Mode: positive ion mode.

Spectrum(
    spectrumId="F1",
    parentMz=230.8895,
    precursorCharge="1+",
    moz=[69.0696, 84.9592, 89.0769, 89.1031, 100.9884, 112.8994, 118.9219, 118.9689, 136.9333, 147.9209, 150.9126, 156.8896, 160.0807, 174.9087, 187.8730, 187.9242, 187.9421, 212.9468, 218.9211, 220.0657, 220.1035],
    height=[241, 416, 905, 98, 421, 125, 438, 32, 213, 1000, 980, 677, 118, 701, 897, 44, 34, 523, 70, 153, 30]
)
Reads as inorganic or metal-containing ion. Estimated probability 0.65. Elutes at 342 s.

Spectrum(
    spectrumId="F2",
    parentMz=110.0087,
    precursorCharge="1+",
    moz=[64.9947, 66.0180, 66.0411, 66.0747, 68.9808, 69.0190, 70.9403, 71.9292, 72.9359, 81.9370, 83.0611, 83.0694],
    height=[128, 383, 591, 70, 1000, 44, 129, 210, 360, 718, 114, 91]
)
Reads as inorganic or metal-containing ion. Estimated probability 0.80. Elutes at 345 s.

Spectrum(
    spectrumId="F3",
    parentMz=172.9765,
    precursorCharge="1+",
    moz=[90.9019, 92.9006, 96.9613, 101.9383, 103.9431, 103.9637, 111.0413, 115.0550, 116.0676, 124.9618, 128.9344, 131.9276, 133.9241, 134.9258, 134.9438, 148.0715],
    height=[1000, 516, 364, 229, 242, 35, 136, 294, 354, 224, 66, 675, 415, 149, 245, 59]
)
Reads as inorganic or metal-containing ion. Estimated probability 0.65. Elutes at 345 s.

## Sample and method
Organism: Homo sapiens
MS platform: 6540 Q-TOF LC/MS
Preparation in this study: Intracellular metabolites extracted with cold acetonitrile/water and methanol:ACN:water; HSS T3 C18 reversed-phase UPLC, Agilent 6540 Q-TOF, positive mode, data-dependent MS/MS.
This injection: time: 16 h; treatment: IL-12/IL-18 plus anti-CD3/CD28; material: MAIT cells (CD161+ TCR Va7.2+), intracellular extract
Study: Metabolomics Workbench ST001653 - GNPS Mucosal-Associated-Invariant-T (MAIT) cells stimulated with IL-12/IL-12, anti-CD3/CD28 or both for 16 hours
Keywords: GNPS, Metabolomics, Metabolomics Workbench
